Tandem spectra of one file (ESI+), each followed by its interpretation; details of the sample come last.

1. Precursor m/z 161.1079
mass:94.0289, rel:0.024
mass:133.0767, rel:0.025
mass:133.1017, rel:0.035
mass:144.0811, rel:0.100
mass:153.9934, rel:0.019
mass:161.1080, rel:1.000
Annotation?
Mass differences fit NH3 to 144.0811, C2H4 to 133.0767. Low-mass fragments fit 144.0811 C10H10N+, 133.1017 C10H13+, 133.0767 C8H9N2+. CE 20.

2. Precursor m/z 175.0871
mass:60.0559, rel:0.048
mass:72.0810, rel:0.189
mass:91.0545, rel:0.115, label:C7H7+
mass:118.0866, rel:0.083
mass:127.0872, rel:0.047
mass:129.0577, rel:0.055, label:C9H7N+•
mass:129.1026, rel:0.097
mass:130.0655, rel:0.170, label:C9H8N+
mass:132.0451, rel:0.039, label:C8H6NO+
mass:133.0844, rel:0.083
mass:148.1127, rel:0.050
mass:157.0767, rel:0.044, label:C10H9N2+
mass:158.0605, rel:0.124, label:C10H8NO+
mass:175.0872, rel:1.000, label:C10H11N2O+ precursor
What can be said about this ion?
Composition C10H11N2O+; not identified further. CE 30.

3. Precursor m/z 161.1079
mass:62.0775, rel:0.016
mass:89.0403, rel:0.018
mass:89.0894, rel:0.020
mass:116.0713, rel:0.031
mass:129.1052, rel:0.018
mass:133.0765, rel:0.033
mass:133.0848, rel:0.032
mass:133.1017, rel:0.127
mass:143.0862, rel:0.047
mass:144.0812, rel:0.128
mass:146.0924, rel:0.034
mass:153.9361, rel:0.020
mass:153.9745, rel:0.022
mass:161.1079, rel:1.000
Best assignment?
Mass differences fit NH3 to 144.0812, C2H4 to 133.0765. Low-mass fragments fit 144.0812 C10H10N+, 133.1017 C10H13+, 133.0765 C8H9N2+. CE 20.

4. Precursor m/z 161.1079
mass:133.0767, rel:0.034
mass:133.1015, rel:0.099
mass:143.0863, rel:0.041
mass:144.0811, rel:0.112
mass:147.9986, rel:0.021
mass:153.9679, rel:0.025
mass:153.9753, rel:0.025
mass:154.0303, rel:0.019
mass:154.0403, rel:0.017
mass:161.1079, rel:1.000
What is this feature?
Mass differences fit NH3 to 144.0811, C2H4 to 133.0767. Low-mass fragments fit 144.0811 C10H10N+, 133.1015 C10H13+, 133.0767 C8H9N2+. CE 20.

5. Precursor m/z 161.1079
mass:41.0279, rel:0.015
mass:43.9958, rel:0.013
mass:94.0293, rel:0.023
mass:133.0762, rel:0.026, label:C8H9N2+
mass:134.0967, rel:0.019, label:C9H12N+
mass:144.0813, rel:0.110, label:C10H10N+
mass:161.1078, rel:1.000, label:C10H13N2+ precursor
Best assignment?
C10H13N2+; most likely C10H12N2 as [M+H]+. No structure assigned. CE 20.
Chance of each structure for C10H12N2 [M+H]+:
- Anatabine, C1=CCC(c2cccnc2)NC1: 0.18
- Tryptamine, NCCc1c[nH]c2ccccc12: 0.15
- NC1c2cnccc2CC12CC2: 0.07
- 4,12-diazatricyclo[7.2.1.02,7]dodeca-2(7),3,5-triene, c1cc2c(cn1)C1CCC(C2)N1: 0.04
- 6,12-diazatricyclo[7.2.1.02,7]dodeca-2(7),3,5-triene, c1cnc2c(c1)C1CCC(C2)N1: 0.04
- something else: 0.52

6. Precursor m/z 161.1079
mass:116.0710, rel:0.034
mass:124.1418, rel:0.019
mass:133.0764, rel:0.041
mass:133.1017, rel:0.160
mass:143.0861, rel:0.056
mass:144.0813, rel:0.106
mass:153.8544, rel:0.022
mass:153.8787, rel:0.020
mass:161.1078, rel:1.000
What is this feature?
Mass differences fit NH3 to 144.0813, C2H4 to 133.0764. Low-mass fragments fit 144.0813 C10H10N+, 133.1017 C10H13+, 133.0764 C8H9N2+. CE 20.

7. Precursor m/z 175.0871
mass:70.0654, rel:0.034, label:C4H8N+
mass:72.0810, rel:0.143
mass:86.0968, rel:0.038
mass:91.0545, rel:0.176, label:C7H7+
mass:118.0867, rel:0.037
mass:129.0577, rel:0.061, label:C9H7N+•
mass:129.1027, rel:0.064
mass:130.0655, rel:0.191, label:C9H8N+
mass:133.0845, rel:0.077
mass:147.0923, rel:0.071, label:C9H11N2+
mass:148.1126, rel:0.108
mass:157.0766, rel:0.051, label:C10H9N2+
mass:158.0608, rel:0.111, label:C10H8NO+
mass:175.0872, rel:1.000, label:C10H11N2O+ precursor
Annotation?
Ion formula probably C10H11N2O+. CE 30.

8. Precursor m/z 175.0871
mass:60.0558, rel:0.033
mass:72.0809, rel:0.135
mass:86.0966, rel:0.050
mass:91.0545, rel:0.219, label:C7H7+
mass:118.0866, rel:0.096
mass:129.0578, rel:0.057, label:C9H7N+•
mass:129.1027, rel:0.108
mass:130.0656, rel:0.165, label:C9H8N+
mass:132.0446, rel:0.067, label:C8H6NO+
mass:133.0845, rel:0.069
mass:147.0922, rel:0.061, label:C9H11N2+
mass:157.0766, rel:0.072, label:C10H9N2+
mass:158.0605, rel:0.124, label:C10H8NO+
mass:175.0872, rel:1.000, label:C10H11N2O+ precursor
Best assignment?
Ion formula probably C10H11N2O+. CE 30.

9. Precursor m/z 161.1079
mass:94.0292, rel:0.022
mass:133.1017, rel:0.080
mass:144.0811, rel:0.133, label:C10H10N+
mass:161.1080, rel:1.000, label:C10H13N2+ precursor
Annotation?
C10H13N2+; most likely C10H12N2 as [M+H]+. No structure assigned. CE 20.
Chance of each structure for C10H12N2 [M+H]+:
- Anatabine, C1=CCC(c2cccnc2)NC1: 0.27
- Tryptamine, NCCc1c[nH]c2ccccc12: 0.11
- NC1c2cnccc2CC12CC2: 0.09
- 4,12-diazatricyclo[7.2.1.02,7]dodeca-2(7),3,5-triene, c1cc2c(cn1)C1CCC(C2)N1: 0.06
- something else: 0.47

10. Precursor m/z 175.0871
mass:72.0810, rel:0.160
mass:91.0545, rel:0.163, label:C7H7+
mass:118.0866, rel:0.075
mass:129.0578, rel:0.058, label:C9H7N+•
mass:129.1028, rel:0.092
mass:130.0655, rel:0.207, label:C9H8N+
mass:132.0448, rel:0.043, label:C8H6NO+
mass:133.0846, rel:0.061
mass:147.0559, rel:0.046, label:C8H7N2O+
mass:147.0921, rel:0.056, label:C9H11N2+
mass:148.1125, rel:0.047
mass:157.0766, rel:0.054, label:C10H9N2+
mass:158.0604, rel:0.130, label:C10H8NO+
mass:175.0872, rel:1.000, label:C10H11N2O+ precursor
Annotation?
Ion formula probably C10H11N2O+. CE 30.

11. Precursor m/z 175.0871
mass:72.0811, rel:0.164
mass:86.0966, rel:0.049
mass:91.0546, rel:0.160, label:C7H7+
mass:112.0761, rel:0.047
mass:118.0866, rel:0.086
mass:129.0578, rel:0.060, label:C9H7N+•
mass:129.1026, rel:0.077
mass:130.0656, rel:0.219, label:C9H8N+
mass:132.0449, rel:0.055, label:C8H6NO+
mass:133.0844, rel:0.062
mass:147.0923, rel:0.083, label:C9H11N2+
mass:157.0767, rel:0.066, label:C10H9N2+
mass:158.0607, rel:0.146, label:C10H8NO+
mass:175.0872, rel:1.000, label:C10H11N2O+ precursor
Annotation?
Ion formula probably C10H11N2O+. CE 30.

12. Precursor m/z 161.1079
mass:94.0291, rel:0.021
mass:133.0769, rel:0.018, label:C8H9N2+
mass:134.0972, rel:0.018, label:C9H12N+
mass:144.0813, rel:0.107, label:C10H10N+
mass:161.1078, rel:1.000, label:C10H13N2+ precursor
Which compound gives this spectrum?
C10H13N2+; most likely C10H12N2 as [M+H]+. No structure assigned. CE 20.
Chance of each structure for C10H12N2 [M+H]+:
- Anatabine, C1=CCC(c2cccnc2)NC1: 0.18
- Tryptamine, NCCc1c[nH]c2ccccc12: 0.15
- NC1c2cnccc2CC12CC2: 0.07
- 4,12-diazatricyclo[7.2.1.02,7]dodeca-2(7),3,5-triene, c1cc2c(cn1)C1CCC(C2)N1: 0.04
- 6,12-diazatricyclo[7.2.1.02,7]dodeca-2(7),3,5-triene, c1cnc2c(c1)C1CCC(C2)N1: 0.04
- something else: 0.52

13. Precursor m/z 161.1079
mass:70.9169, rel:0.014
mass:94.0291, rel:0.022
mass:100.9126, rel:0.015
mass:116.0711, rel:0.018
mass:116.1138, rel:0.015
mass:133.0764, rel:0.019, label:C8H9N2+
mass:134.0880, rel:0.014
mass:144.0815, rel:0.092, label:C10H10N+
mass:161.1078, rel:1.000, label:C10H13N2+ precursor
What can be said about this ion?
C10H13N2+; most likely C10H12N2 as [M+H]+. No structure assigned. This scan alone may not settle the call. CE 20.
Chance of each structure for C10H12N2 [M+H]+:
- Anatabine, C1=CCC(c2cccnc2)NC1: 0.15
- Tryptamine, NCCc1c[nH]c2ccccc12: 0.12
- NC1c2cnccc2CC12CC2: 0.06
- 4,12-diazatricyclo[7.2.1.02,7]dodeca-2(7),3,5-triene, c1cc2c(cn1)C1CCC(C2)N1: 0.04
- 6,12-diazatricyclo[7.2.1.02,7]dodeca-2(7),3,5-triene, c1cnc2c(c1)C1CCC(C2)N1: 0.03
- something else: 0.60

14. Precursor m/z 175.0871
mass:60.0558, rel:0.031
mass:72.0810, rel:0.154
mass:91.0545, rel:0.227, label:C7H7+
mass:118.0866, rel:0.111
mass:129.0578, rel:0.045, label:C9H7N+•
mass:129.1025, rel:0.126
mass:130.0655, rel:0.197, label:C9H8N+
mass:132.0449, rel:0.062, label:C8H6NO+
mass:133.0845, rel:0.048
mass:147.0557, rel:0.031, label:C8H7N2O+
mass:147.0922, rel:0.067, label:C9H11N2+
mass:157.0766, rel:0.061, label:C10H9N2+
mass:158.0607, rel:0.124, label:C10H8NO+
mass:175.0872, rel:1.000, label:C10H11N2O+ precursor
Best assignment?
Ion formula probably C10H11N2O+. CE 30.

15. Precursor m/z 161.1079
mass:43.9833, rel:0.014
mass:59.0379, rel:0.015
mass:80.9766, rel:0.014
mass:94.0292, rel:0.039
mass:133.0767, rel:0.021, label:C8H9N2+
mass:134.0970, rel:0.024, label:C9H12N+
mass:144.0813, rel:0.117, label:C10H10N+
mass:153.9108, rel:0.014
mass:161.1078, rel:1.000, label:C10H13N2+ precursor
Annotation?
C10H13N2+; most likely C10H12N2 as [M+H]+. No structure assigned. This scan alone may not settle the call. CE 20.
Chance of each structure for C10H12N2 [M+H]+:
- Tryptamine, NCCc1c[nH]c2ccccc12: 0.15
- Anatabine, C1=CCC(c2cccnc2)NC1: 0.05
- (2-methyl-3H-indol-5-yl)methanamine, CC1=Nc2ccc(CN)cc2C1: 0.05
- NC1c2cnccc2CC12CC2: 0.03
- something else: 0.72

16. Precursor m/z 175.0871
mass:72.0811, rel:0.116
mass:91.0545, rel:0.145, label:C7H7+
mass:112.0760, rel:0.055
mass:118.0866, rel:0.047
mass:127.0870, rel:0.040
mass:129.0578, rel:0.062, label:C9H7N+•
mass:129.1028, rel:0.066
mass:130.0655, rel:0.178, label:C9H8N+
mass:132.0448, rel:0.046, label:C8H6NO+
mass:133.0846, rel:0.056
mass:147.0924, rel:0.056, label:C9H11N2+
mass:148.1131, rel:0.069
mass:158.0606, rel:0.118, label:C10H8NO+
mass:175.0872, rel:1.000, label:C10H11N2O+ precursor
What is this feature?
Ion formula probably C10H11N2O+. CE 30.

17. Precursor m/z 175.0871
mass:72.0810, rel:0.160
mass:86.0967, rel:0.039
mass:91.0545, rel:0.180, label:C7H7+
mass:118.0864, rel:0.057
mass:129.0578, rel:0.054, label:C9H7N+•
mass:129.1029, rel:0.060
mass:130.0655, rel:0.231, label:C9H8N+
mass:132.0448, rel:0.048, label:C8H6NO+
mass:133.0845, rel:0.062
mass:147.0921, rel:0.066, label:C9H11N2+
mass:148.1125, rel:0.091
mass:157.0767, rel:0.047, label:C10H9N2+
mass:158.0607, rel:0.111, label:C10H8NO+
mass:175.0872, rel:1.000, label:C10H11N2O+ precursor
What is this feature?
Ion formula probably C10H11N2O+. CE 30.

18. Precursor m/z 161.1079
mass:51.9357, rel:0.013
mass:57.9308, rel:0.013
mass:57.9331, rel:0.014
mass:94.0291, rel:0.022
mass:133.0767, rel:0.026, label:C8H9N2+
mass:144.0813, rel:0.097, label:C10H10N+
mass:161.1078, rel:1.000, label:C10H13N2+ precursor
Which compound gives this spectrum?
C10H13N2+; most likely C10H12N2 as [M+H]+. No structure assigned. This scan alone may not settle the call. CE 20.
Chance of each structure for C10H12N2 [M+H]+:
- Anatabine, C1=CCC(c2cccnc2)NC1: 0.15
- Tryptamine, NCCc1c[nH]c2ccccc12: 0.12
- NC1c2cnccc2CC12CC2: 0.06
- 4,12-diazatricyclo[7.2.1.02,7]dodeca-2(7),3,5-triene, c1cc2c(cn1)C1CCC(C2)N1: 0.04
- 6,12-diazatricyclo[7.2.1.02,7]dodeca-2(7),3,5-triene, c1cnc2c(c1)C1CCC(C2)N1: 0.03
- something else: 0.60

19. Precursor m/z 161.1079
mass:75.9704, rel:0.015
mass:85.8717, rel:0.015
mass:94.0290, rel:0.028
mass:115.0045, rel:0.017
mass:133.0762, rel:0.032, label:C8H9N2+
mass:144.0813, rel:0.107, label:C10H10N+
mass:153.9360, rel:0.023
mass:153.9862, rel:0.016
mass:161.1078, rel:1.000, label:C10H13N2+ precursor
What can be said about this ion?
C10H13N2+; most likely C10H12N2 as [M+H]+. No structure assigned. This scan alone may not settle the call. CE 20.
Chance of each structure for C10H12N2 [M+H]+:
- Anatabine, C1=CCC(c2cccnc2)NC1: 0.15
- Tryptamine, NCCc1c[nH]c2ccccc12: 0.12
- NC1c2cnccc2CC12CC2: 0.06
- 4,12-diazatricyclo[7.2.1.02,7]dodeca-2(7),3,5-triene, c1cc2c(cn1)C1CCC(C2)N1: 0.04
- 6,12-diazatricyclo[7.2.1.02,7]dodeca-2(7),3,5-triene, c1cnc2c(c1)C1CCC(C2)N1: 0.03
- something else: 0.60

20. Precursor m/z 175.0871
mass:72.0810, rel:0.143
mass:86.0967, rel:0.051
mass:91.0544, rel:0.198, label:C7H7+
mass:112.0760, rel:0.051
mass:118.0865, rel:0.083
mass:129.0577, rel:0.067, label:C9H7N+•
mass:129.1025, rel:0.087
mass:130.0655, rel:0.220, label:C9H8N+
mass:132.0446, rel:0.076, label:C8H6NO+
mass:133.0840, rel:0.070
mass:147.0921, rel:0.074, label:C9H11N2+
mass:157.0765, rel:0.062, label:C10H9N2+
mass:158.0606, rel:0.148, label:C10H8NO+
mass:175.0871, rel:1.000, label:C10H11N2O+ precursor
Identity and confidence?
Ion formula probably C10H11N2O+. CE 30.

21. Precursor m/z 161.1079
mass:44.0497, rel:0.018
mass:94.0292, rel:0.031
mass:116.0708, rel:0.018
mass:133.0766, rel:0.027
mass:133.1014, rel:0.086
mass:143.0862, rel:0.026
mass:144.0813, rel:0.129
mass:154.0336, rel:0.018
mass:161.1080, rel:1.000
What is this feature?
Mass differences fit NH3 to 144.0813, C2H4 to 133.0766. Low-mass fragments fit 144.0813 C10H10N+, 133.1014 C10H13+, 133.0766 C8H9N2+. CE 20.

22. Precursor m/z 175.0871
mass:70.0654, rel:0.034, label:C4H8N+
mass:72.0811, rel:0.108
mass:91.0545, rel:0.146, label:C7H7+
mass:112.0760, rel:0.038
mass:118.0866, rel:0.048
mass:129.0577, rel:0.045, label:C9H7N+•
mass:129.1025, rel:0.057
mass:130.0656, rel:0.177, label:C9H8N+
mass:133.0847, rel:0.048
mass:147.0925, rel:0.055, label:C9H11N2+
mass:148.1125, rel:0.073
mass:157.0764, rel:0.049, label:C10H9N2+
mass:158.0606, rel:0.114, label:C10H8NO+
mass:175.0872, rel:1.000, label:C10H11N2O+ precursor
Identity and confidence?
Ion formula probably C10H11N2O+. CE 30.

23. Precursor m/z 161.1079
mass:75.1034, rel:0.016
mass:133.0766, rel:0.020, label:C8H9N2+
mass:134.0969, rel:0.030, label:C9H12N+
mass:144.0812, rel:0.123, label:C10H10N+
mass:161.1079, rel:1.000, label:C10H13N2+ precursor
Identity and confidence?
C10H13N2+; most likely C10H12N2 as [M+H]+. No structure assigned. CE 20.
Chance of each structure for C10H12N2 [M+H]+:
- Anatabine, C1=CCC(c2cccnc2)NC1: 0.18
- Tryptamine, NCCc1c[nH]c2ccccc12: 0.04
- NC1c2cnccc2CC12CC2: 0.03
- 5,7-dimethyl-1H-isoindol-1-amine, Cc1cc(C)c2c(c1)C=NC2N: 0.03
- something else: 0.72

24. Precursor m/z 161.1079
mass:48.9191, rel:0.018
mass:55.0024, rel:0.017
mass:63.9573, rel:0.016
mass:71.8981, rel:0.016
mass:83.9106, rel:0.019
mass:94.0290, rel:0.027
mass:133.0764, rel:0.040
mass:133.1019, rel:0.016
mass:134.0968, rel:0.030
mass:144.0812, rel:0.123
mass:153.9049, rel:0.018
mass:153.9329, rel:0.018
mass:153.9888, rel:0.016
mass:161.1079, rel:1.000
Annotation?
Ion formula probably C10H13N2+. This scan alone may not settle the call. CE 20.

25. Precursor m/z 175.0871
mass:72.0810, rel:0.148
mass:91.0545, rel:0.158, label:C7H7+
mass:112.0760, rel:0.044
mass:118.0866, rel:0.051
mass:129.0575, rel:0.042, label:C9H7N+•
mass:129.1027, rel:0.046
mass:130.0655, rel:0.189, label:C9H8N+
mass:132.0448, rel:0.046, label:C8H6NO+
mass:133.0843, rel:0.055
mass:147.0921, rel:0.077, label:C9H11N2+
mass:148.1124, rel:0.074
mass:157.0765, rel:0.051, label:C10H9N2+
mass:158.0603, rel:0.107, label:C10H8NO+
mass:175.0871, rel:1.000, label:C10H11N2O+ precursor
What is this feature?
Ion formula probably C10H11N2O+. CE 30.

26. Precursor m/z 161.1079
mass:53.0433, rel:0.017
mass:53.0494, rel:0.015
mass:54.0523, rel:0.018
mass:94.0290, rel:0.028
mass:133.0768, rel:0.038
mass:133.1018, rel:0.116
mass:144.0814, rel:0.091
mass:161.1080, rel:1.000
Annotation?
Mass differences fit NH3 to 144.0814, C2H4 to 133.0768. Low-mass fragments fit 144.0814 C10H10N+, 133.1018 C10H13+, 133.0768 C8H9N2+. CE 20.

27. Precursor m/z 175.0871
mass:72.0810, rel:0.130
mass:86.0966, rel:0.042
mass:91.0545, rel:0.138, label:C7H7+
mass:118.0866, rel:0.086
mass:129.0578, rel:0.046, label:C9H7N+•
mass:129.1027, rel:0.100
mass:130.0656, rel:0.177, label:C9H8N+
mass:132.0446, rel:0.041, label:C8H6NO+
mass:133.0847, rel:0.051
mass:147.0922, rel:0.078, label:C9H11N2+
mass:148.1127, rel:0.058
mass:157.0765, rel:0.049, label:C10H9N2+
mass:158.0604, rel:0.113, label:C10H8NO+
mass:175.0872, rel:1.000, label:C10H11N2O+ precursor
Which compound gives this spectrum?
Ion formula probably C10H11N2O+. CE 30.

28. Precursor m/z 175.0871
mass:72.0811, rel:0.149
mass:86.0967, rel:0.050
mass:91.0545, rel:0.158, label:C7H7+
mass:112.0761, rel:0.046
mass:118.0867, rel:0.069
mass:129.0578, rel:0.042, label:C9H7N+•
mass:129.1027, rel:0.071
mass:130.0655, rel:0.224, label:C9H8N+
mass:132.0449, rel:0.045, label:C8H6NO+
mass:133.0846, rel:0.052
mass:147.0921, rel:0.073, label:C9H11N2+
mass:148.1128, rel:0.072
mass:158.0608, rel:0.130, label:C10H8NO+
mass:175.0872, rel:1.000, label:C10H11N2O+ precursor
Identity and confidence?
Ion formula probably C10H11N2O+. CE 30.

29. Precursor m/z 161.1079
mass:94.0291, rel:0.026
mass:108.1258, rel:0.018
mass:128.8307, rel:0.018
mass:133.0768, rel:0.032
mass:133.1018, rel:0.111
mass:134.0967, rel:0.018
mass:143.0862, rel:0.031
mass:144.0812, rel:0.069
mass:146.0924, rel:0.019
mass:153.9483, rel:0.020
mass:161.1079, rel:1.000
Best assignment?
Mass differences fit NH3 to 144.0812, HCN to 134.0967, C2H4 to 133.0768. Low-mass fragments fit 144.0812 C10H10N+, 134.0967 C9H12N+, 133.1018 C10H13+, 133.0768 C8H9N2+. CE 20.

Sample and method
Source: Bacteroides uniformis
MS platform: Thermo Orbitrap Exploris 480
Material: culture supernatant
Medium: tryptic soy broth
Strain: strain D8
Run details: sample source: Human gut bacteria; chromatography: Reversed phase; CORTECS UPLC T3 (50 x 2.1mm, 1.6um); condition: Control
Project: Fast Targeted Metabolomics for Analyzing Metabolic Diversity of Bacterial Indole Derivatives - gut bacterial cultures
